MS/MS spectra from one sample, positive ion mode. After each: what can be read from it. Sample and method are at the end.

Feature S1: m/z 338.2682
• 55.0547:110 C4H7+
• 57.0704:117 C4H9+
• 62.0605:780 C2H8NO+
• 67.0546:190 C5H7+
• 69.0704:162 C5H9+
• 71.0858:245 C5H11+
• 79.0542:159 C6H7+
• 81.0700:539 C6H9+
• 83.0493:167 C5H7O+
• 89.0597:103
• 91.0541:99 C7H7+
• 93.0699:252 C7H9+
• 95.0856:559 C7H11+
• 99.0804:300 C6H11O+
• 105.0698:100 C8H9+
• 107.0855:139 C8H11+
• 109.1009:176 C8H13+
• 119.0855:171 C9H11+
• 121.1013:171 C9H13+
• 123.1168:116 C9H15+
• 133.1012:114
• 135.1168:157 C10H15+
• 137.1323:222 C10H17+
• 145.1009:107 C11H13+
• 153.1273:96 C10H17O+
• 171.1381:323 C10H19O2+
• 222.1855:228 C14H24NO+
• 240.1958:240 C14H26NO2+
• 277.1405:107
• 277.1769:485
• 278.1803:200
• 279.1564:205
• 279.1918:94
• 283.1149:758
• 320.2584:999 C20H34NO2+
• 338.2713:107 precursor
Assignment: Likely the lipid NAE 18:3;O (C20H35NO3, [M+H]+). Observed at 338 s.

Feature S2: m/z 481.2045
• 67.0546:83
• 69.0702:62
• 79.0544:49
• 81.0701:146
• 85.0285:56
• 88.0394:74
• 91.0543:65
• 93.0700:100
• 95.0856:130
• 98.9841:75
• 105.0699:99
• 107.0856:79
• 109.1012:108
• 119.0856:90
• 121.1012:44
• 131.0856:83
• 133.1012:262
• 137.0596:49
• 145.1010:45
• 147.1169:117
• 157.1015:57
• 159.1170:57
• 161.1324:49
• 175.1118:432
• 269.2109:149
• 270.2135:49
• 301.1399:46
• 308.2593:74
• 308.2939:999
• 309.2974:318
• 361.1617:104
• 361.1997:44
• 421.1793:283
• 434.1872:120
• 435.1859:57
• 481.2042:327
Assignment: Ion formula probably C22H34NaO10+. This scan alone may not settle the call. Observed at 339 s.

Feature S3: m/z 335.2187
• 55.0547:40 C4H7+
• 57.0703:42 C4H9+
• 67.0546:74 C5H7+
• 69.0702:37 C5H9+
• 79.0545:24 C6H7+
• 81.0700:298 C6H9+
• 82.0734:23
• 89.0596:20
• 93.0701:36 C7H9+
• 95.0855:343 C7H11+
• 96.0887:41
• 97.1012:19 C7H13+
• 98.9755:43
• 107.0855:19 C8H11+
• 109.1011:47 C8H13+
• 116.9855:38
• 119.0854:18 C9H11+
• 121.1012:18 C9H13+
• 123.1169:41 C9H15+
• 131.0853:19 C10H11+
• 134.9963:38
• 137.1325:396 C10H17+
• 138.1359:62
• 141.0910:214 C8H13O2+
• 142.0946:28
• 177.0070:18
• 194.0773:27
• 195.0999:19 C9H16NaO3+
• 197.1534:47 C12H21O2+
• 197.1895:19 C13H25O+
• 201.1120:34 C10H17O4+
• 242.2486:30
• 257.1754:44 C14H25O4+
• 275.1614:108 C15H24NaO3+
• 317.2107:19
• 335.2188:999 precursor
Assignment: C18H32NaO4+; most likely C18H32O4 as [M+Na]+. No structure assigned. Observed at 339 s.

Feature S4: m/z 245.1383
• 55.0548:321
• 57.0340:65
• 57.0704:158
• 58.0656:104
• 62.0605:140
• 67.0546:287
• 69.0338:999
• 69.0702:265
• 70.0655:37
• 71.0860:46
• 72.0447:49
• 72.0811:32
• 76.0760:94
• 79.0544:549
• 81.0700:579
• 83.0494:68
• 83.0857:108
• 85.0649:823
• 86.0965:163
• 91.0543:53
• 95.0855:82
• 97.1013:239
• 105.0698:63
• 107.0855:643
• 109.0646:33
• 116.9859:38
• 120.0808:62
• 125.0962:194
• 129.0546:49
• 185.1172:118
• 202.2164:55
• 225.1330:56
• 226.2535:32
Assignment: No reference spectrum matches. No confident formula. Losses from the precursor: C2H4O2 to 185.1172, C6H10O5 to 83.0857. Low-mass fragments fit 125.0962 C8H13O+, 120.0808 C8H10N+, 107.0855 C8H11+, 97.1013 C7H13+, 95.0855 C7H11+, 86.0965 C5H12N+, 85.0649 C5H9O+, 83.0857 C6H11+, 83.0494 C5H7O+, 81.0700 C6H9+, 79.0544 C6H7+, 76.0760 C3H10NO+, 69.0702 C5H9+, 69.0338 C4H5O+, 67.0546 C5H7+, 62.0605 C2H8NO+, 58.0656 C3H8N+, 57.0704 C4H9+, 57.0340 C3H5O+, 55.0548 C4H7+. Observed at 340 s.

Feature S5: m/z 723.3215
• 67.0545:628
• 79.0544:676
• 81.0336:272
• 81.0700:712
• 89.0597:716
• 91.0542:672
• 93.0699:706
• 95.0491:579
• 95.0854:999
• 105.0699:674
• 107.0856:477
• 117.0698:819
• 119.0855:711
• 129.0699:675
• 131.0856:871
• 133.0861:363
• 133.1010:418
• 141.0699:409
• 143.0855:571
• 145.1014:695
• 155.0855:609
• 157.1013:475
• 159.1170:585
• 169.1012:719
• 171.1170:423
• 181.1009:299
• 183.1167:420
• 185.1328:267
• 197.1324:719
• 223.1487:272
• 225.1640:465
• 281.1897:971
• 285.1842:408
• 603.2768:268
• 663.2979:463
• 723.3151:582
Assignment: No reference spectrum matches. Formula candidates: C36H51O15+, score 0.75. The first would be C36H50O15 as [M+H]+. Under C36H51O15+: fragments: 663.2979 C34H47O13+, 285.1842 C19H25O2+, 281.1897 C20H25O+, 225.1640 C17H21+, 223.1487 C17H19+, 197.1324 C15H17+, 185.1328 C14H17+, 183.1167 C14H15+, 181.1009 C14H13+, 171.1170 C13H15+, 169.1012 C13H13+, 159.1170 C12H15+, 157.1013 C12H13+, 155.0855 C12H11+, 145.1014 C11H13+, 143.0855 C11H11+, 141.0699 C11H9+, 131.0856 C10H11+, 129.0699 C10H9+, 119.0855 C9H11+, 117.0698 C9H9+, 107.0856 C8H11+, 105.0699 C8H9+, 95.0854 C7H11+, 95.0491 C6H7O+, 93.0699 C7H9+, 91.0542 C7H7+, 89.0597 C4H9O2+, 81.0700 C6H9+, 81.0336 C5H5O+, 79.0544 C6H7+, 67.0545 C5H7+. Observed at 340 s.

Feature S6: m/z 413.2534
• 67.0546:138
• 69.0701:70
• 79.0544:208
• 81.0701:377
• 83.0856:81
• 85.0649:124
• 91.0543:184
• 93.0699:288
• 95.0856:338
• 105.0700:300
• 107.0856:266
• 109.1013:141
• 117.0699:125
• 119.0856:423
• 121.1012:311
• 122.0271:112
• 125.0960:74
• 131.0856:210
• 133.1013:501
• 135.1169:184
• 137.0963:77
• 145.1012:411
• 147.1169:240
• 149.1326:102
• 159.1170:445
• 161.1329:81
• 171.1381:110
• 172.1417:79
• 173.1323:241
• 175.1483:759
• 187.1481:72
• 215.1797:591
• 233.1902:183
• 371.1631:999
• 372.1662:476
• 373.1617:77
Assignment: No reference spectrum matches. No confident formula. Losses from the precursor: C6H12O6 to 233.1902. Low-mass fragments fit 173.1323 C13H17+, 171.1381 C10H19O2+, 161.1329 C12H17+, 159.1170 C12H15+, 149.1326 C11H17+, 147.1169 C11H15+, 145.1012 C11H13+, 137.0963 C9H13O+, 135.1169 C10H15+, 131.0856 C10H11+, 125.0960 C8H13O+, 121.1012 C9H13+, 119.0856 C9H11+, 117.0699 C9H9+, 109.1013 C8H13+, 107.0856 C8H11+, 105.0700 C8H9+, 95.0856 C7H11+, 93.0699 C7H9+, 91.0543 C7H7+, 85.0649 C5H9O+, 83.0856 C6H11+, 81.0701 C6H9+, 79.0544 C6H7+, 69.0701 C5H9+, 67.0546 C5H7+. Observed at 341 s.

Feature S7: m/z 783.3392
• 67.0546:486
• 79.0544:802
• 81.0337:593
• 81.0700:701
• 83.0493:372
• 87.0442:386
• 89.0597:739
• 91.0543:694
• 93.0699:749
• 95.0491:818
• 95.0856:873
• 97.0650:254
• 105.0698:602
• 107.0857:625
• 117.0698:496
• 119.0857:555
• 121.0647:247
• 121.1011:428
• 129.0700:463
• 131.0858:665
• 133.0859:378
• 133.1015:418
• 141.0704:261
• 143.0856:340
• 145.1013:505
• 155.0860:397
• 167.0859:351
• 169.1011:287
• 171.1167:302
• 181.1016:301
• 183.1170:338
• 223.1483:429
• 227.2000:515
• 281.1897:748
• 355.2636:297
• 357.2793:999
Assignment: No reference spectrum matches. No confident formula. Low-mass fragments fit 171.1167 C13H15+, 169.1011 C13H13+, 155.0860 C12H11+, 145.1013 C11H13+, 143.0856 C11H11+, 141.0704 C11H9+, 131.0858 C10H11+, 129.0700 C10H9+, 121.1011 C9H13+, 121.0647 C8H9O+, 119.0857 C9H11+, 117.0698 C9H9+, 107.0857 C8H11+, 105.0698 C8H9+, 97.0650 C6H9O+, 95.0856 C7H11+, 95.0491 C6H7O+, 93.0699 C7H9+, 91.0543 C7H7+, 89.0597 C4H9O2+, 87.0442 C4H7O2+, 83.0493 C5H7O+, 81.0700 C6H9+, 81.0337 C5H5O+, 79.0544 C6H7+, 67.0546 C5H7+. Observed at 342 s.

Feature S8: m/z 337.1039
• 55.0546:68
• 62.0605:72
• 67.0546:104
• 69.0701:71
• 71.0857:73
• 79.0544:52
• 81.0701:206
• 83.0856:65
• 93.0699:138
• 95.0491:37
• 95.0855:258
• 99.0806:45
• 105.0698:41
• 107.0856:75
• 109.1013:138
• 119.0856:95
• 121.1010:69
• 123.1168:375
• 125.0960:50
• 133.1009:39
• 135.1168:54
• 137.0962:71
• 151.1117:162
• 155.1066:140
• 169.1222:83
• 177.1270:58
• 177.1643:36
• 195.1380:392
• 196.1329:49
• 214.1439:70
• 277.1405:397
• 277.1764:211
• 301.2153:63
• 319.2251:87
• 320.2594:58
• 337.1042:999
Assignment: Composition C18H18NaO5+; not identified further. Another ion of the same compound would help confirm this. Observed at 343 s.

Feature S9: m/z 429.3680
• 67.0545:31
• 69.0702:45 C5H9+
• 81.0701:66 C6H9+
• 83.0857:31
• 84.0809:999 C5H10N+
• 93.0700:34
• 95.0855:67 C7H11+
• 107.0858:39
• 109.1012:42 C8H13+
• 121.1012:47 C9H13+
• 129.0658:55 C5H9N2O2+
• 129.1023:743 C6H13N2O+
• 130.0499:120 C5H8NO3+
• 130.0863:450 C6H12NO2+
• 133.1009:31
• 135.1168:42 C10H15+
• 147.0763:50 C5H11N2O3+
• 147.1128:252 C6H15N2O2+
• 151.0755:111 C9H11O2+
• 231.0843:49
• 393.3481:43 C24H45N2O2+
• 411.3587:532 C24H47N2O3+
• 412.3617:68
• 429.3694:278 precursor
Assignment: Tentatively 6-amino-2-(12-hydroxyoctadecanoylamino)hexanoic acid, CCCCCCC(O)CCCCCCCCCCC(=O)NC(CCCCN)C(=O)O or a related isomer (C24H48N2O4, [M+H]+). Observed at 343 s.
Candidates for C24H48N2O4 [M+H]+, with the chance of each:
- 6-amino-2-(12-hydroxyoctadecanoylamino)hexanoic acid, CCCCCCC(O)CCCCCCCCCCC(=O)NC(CCCCN)C(=O)O (0.25)
- CCCCCCC(O)CCCCCCCCCCC(=O)NCCCCC(N)C(=O)O (in silico) (0.03)
- other (0.72)

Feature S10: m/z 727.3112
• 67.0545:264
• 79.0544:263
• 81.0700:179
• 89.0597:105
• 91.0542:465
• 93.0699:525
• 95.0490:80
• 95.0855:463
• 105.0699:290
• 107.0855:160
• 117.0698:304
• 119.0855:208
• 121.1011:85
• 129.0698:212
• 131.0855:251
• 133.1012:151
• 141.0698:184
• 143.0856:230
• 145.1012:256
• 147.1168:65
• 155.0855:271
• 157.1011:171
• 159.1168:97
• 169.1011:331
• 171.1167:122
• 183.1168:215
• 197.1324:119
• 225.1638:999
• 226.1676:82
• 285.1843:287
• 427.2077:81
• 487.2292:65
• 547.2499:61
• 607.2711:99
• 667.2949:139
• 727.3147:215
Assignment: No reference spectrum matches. Formula candidates: C42H47O11+, score 0.48; C30H51N2O18+, score 0.13. Low-mass fragments fit 171.1167 C13H15+, 169.1011 C13H13+, 159.1168 C12H15+, 157.1011 C12H13+, 155.0855 C12H11+, 147.1168 C11H15+, 145.1012 C11H13+, 143.0856 C11H11+, 141.0698 C11H9+, 131.0855 C10H11+, 129.0698 C10H9+, 121.1011 C9H13+, 119.0855 C9H11+, 117.0698 C9H9+, 107.0855 C8H11+, 105.0699 C8H9+, 95.0855 C7H11+, 95.0490 C6H7O+, 93.0699 C7H9+, 91.0542 C7H7+, 89.0597 C4H9O2+, 81.0700 C6H9+, 79.0544 C6H7+, 67.0545 C5H7+. Observed at 344 s.

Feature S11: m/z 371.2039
• 67.0546:19 C5H7+
• 79.0544:16 C6H7+
• 81.0700:22 C6H9+
• 89.0597:137 C4H9O2+
• 91.0543:17 C7H7+
• 93.0699:25 C7H9+
• 95.0855:21 C7H11+
• 98.9753:63
• 105.0700:15 C8H9+
• 107.0856:14 C8H11+
• 109.1013:14 C8H13+
• 116.9858:70
• 117.0699:13 C9H9+
• 119.0854:15 C9H11+
• 121.1011:12 C9H13+
• 131.0854:12 C10H11+
• 133.0859:68
• 133.1004:13
• 134.9965:43
• 135.1167:10 C10H15+
• 143.0854:9 C11H11+
• 145.1014:13 C11H13+
• 169.1010:9 C13H13+
• 171.1169:10 C13H15+
• 177.0071:27
• 177.1124:12 C8H17O4+
• 183.1164:9 C14H15+
• 191.1797:10 C14H23+
• 200.0954:12
• 201.0859:24
• 221.1015:12 C9H17O6+
• 222.0905:33
• 225.1638:13
• 231.0962:35
• 268.2632:35
• 371.2047:999 precursor
Assignment: Ion formula probably C17H32NaO7+. Another ion of the same compound would help confirm this. Observed at 344 s.

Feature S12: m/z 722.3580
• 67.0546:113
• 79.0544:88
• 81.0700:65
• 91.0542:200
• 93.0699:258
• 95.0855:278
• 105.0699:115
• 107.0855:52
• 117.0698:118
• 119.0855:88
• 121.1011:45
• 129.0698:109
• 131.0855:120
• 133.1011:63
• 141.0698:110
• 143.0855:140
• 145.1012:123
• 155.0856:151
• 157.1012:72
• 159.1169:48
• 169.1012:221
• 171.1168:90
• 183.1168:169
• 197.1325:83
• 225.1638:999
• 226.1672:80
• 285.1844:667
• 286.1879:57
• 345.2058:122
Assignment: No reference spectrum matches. Formula candidates: C33H56NO16+, score 0.80. The first would be C33H52O16 as [M+NH4]+. Under C33H56NO16+: fragment formulas: 345.2058 C21H29O4+, 285.1844 C19H25O2+, 225.1638 C17H21+, 197.1325 C15H17+, 183.1168 C14H15+, 171.1168 C13H15+, 169.1012 C13H13+, 159.1169 C12H15+, 157.1012 C12H13+, 155.0856 C12H11+, 145.1012 C11H13+, 143.0855 C11H11+, 141.0698 C11H9+, 131.0855 C10H11+, 129.0698 C10H9+, 121.1011 C9H13+, 119.0855 C9H11+, 117.0698 C9H9+, 107.0855 C8H11+, 105.0699 C8H9+, 95.0855 C7H11+, 93.0699 C7H9+, 91.0542 C7H7+, 81.0700 C6H9+, 79.0544 C6H7+, 67.0546 C5H7+. Observed at 344 s.

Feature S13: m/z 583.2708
• 59.0496:76 C3H7O+
• 67.0546:187 C5H7+
• 79.0544:233 C6H7+
• 81.0700:262 C6H9+
• 85.0284:110 C4H5O2+
• 87.0440:129 C4H7O2+
• 89.0597:198 C4H9O2+
• 91.0542:309 C7H7+
• 93.0699:317 C7H9+
• 95.0855:296 C7H11+
• 105.0699:298 C8H9+
• 107.0856:279 C8H11+
• 109.1011:133 C8H13+
• 117.0699:249 C9H9+
• 119.0855:389 C9H11+
• 121.1012:248 C9H13+
• 131.0856:448 C10H11+
• 133.0862:72
• 133.1012:249
• 135.1168:104 C10H15+
• 141.0908:65 C8H13O2+
• 145.1012:529 C11H13+
• 147.1169:239 C11H15+
• 159.1169:477 C12H15+
• 171.1380:132 C10H19O2+
• 173.1326:249 C13H17+
• 201.1637:999 C15H21+
• 261.1833:116 C15H26NaO2+
• 283.1664:159 C17H24NaO2+
• 343.1880:438 C19H28NaO4+
• 403.2073:494 C21H32NaO6+
• 404.2122:59
• 463.2276:553
• 523.2493:711 C25H40NaO10+
• 524.2501:64
• 583.2702:834 precursor
Assignment: C27H44NaO12+; most likely C27H44O12 as [M+Na]+. No structure assigned. Another ion of the same compound would help confirm this. Observed at 345 s.

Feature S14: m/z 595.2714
• 67.0545:114 C5H7+
• 79.0545:172 C6H7+
• 81.0700:167 C6H9+
• 85.0287:89 C4H5O2+
• 87.0441:77 C4H7O2+
• 89.0598:252 C4H9O2+
• 91.0542:174 C7H7+
• 93.0699:206 C7H9+
• 95.0855:176 C7H11+
• 105.0699:169 C8H9+
• 107.0856:155 C8H11+
• 109.1010:67 C8H13+
• 117.0699:117 C9H9+
• 119.0855:183 C9H11+
• 121.1011:140 C9H13+
• 131.0854:193 C10H11+
• 133.0861:126
• 133.1012:185
• 135.1167:67 C10H15+
• 143.0859:100 C11H11+
• 145.1012:161 C11H13+
• 147.1170:113 C11H15+
• 157.1015:95 C12H13+
• 159.1170:165 C12H15+
• 162.1128:130
• 171.1166:93 C13H15+
• 173.1324:144 C13H17+
• 185.1327:77 C14H17+
• 213.1641:88 C16H21+
• 273.1846:159 C18H25O2+
• 295.1664:118 C18H24NaO2+
• 355.1883:329 C20H28NaO4+
• 415.2088:414 C22H32NaO6+
• 475.2296:278 C24H36NaO8+
• 535.2511:377 C26H40NaO10+
• 595.2719:999 precursor
Assignment: Ion formula probably C28H44NaO12+. Another ion of the same compound would help confirm this. Observed at 346 s.

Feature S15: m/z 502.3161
• 55.0548:55 C4H7+
• 60.0812:101 C3H10N+
• 67.0546:189 C5H7+
• 69.0701:46 C5H9+
• 79.0544:192 C6H7+
• 81.0337:74 C5H5O+
• 81.0700:173 C6H9+
• 85.0285:999 C4H5O2+
• 89.0598:61
• 91.0542:228 C7H7+
• 93.0699:226 C7H9+
• 95.0492:64 C6H7O+
• 95.0855:186 C7H11+
• 99.0440:82 C5H7O2+
• 105.0699:184 C8H9+
• 107.0855:134 C8H11+
• 109.0284:91 C6H5O2+
• 109.1012:78 C8H13+
• 117.0698:164 C9H9+
• 119.0856:190 C9H11+
• 121.1013:86 C9H13+
• 127.0391:58 C6H7O3+
• 131.0856:216 C10H11+
• 133.1012:125
• 144.1021:55 C7H14NO2+
• 145.1012:222 C11H13+
• 147.1169:86 C11H15+
• 159.1170:183 C12H15+
• 173.1325:106 C13H17+
• 201.1637:228 C15H21+
• 202.1672:87
• 227.2008:68 C14H27O2+
• 275.1160:79
• 415.1832:58
• 433.1934:124
• 502.3156:388 precursor
Assignment: A weak lead: CAR 22:7;O2, C29H43NO6, [M+H]+. Observed at 347 s.

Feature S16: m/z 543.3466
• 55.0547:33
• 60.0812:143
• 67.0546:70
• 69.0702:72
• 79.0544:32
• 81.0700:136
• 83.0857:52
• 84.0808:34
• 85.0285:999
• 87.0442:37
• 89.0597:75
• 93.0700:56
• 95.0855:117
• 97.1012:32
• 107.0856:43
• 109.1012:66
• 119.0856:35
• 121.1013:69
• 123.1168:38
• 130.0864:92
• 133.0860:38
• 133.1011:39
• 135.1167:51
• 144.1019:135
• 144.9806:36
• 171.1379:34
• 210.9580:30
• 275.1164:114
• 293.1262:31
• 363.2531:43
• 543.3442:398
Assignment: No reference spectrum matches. Formula candidates: C28H51N2O6S+, score 0.26. Low-mass fragments fit 144.1019 C7H14NO2+, 135.1167 C10H15+, 130.0864 C6H12NO2+, 121.1013 C9H13+, 109.1012 C8H13+, 95.0855 C7H11+, 93.0700 C7H9+, 89.0597 C4H9O2+, 85.0285 C4H5O2+, 83.0857 C6H11+, 81.0700 C6H9+, 69.0702 C5H9+, 67.0546 C5H7+, 60.0812 C3H10N+. Observed at 347 s.

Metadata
Species: Homo sapiens
Instrument: Q Exactive
Study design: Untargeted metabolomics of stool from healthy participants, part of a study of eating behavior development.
Run details: extract: ethanol-water (9:1); material: stool; method: C18 RP-UHPLC, Q Exactive, positive mode; clinical group: healthy
Dataset: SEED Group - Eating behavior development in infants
Keywords: Metabolomics
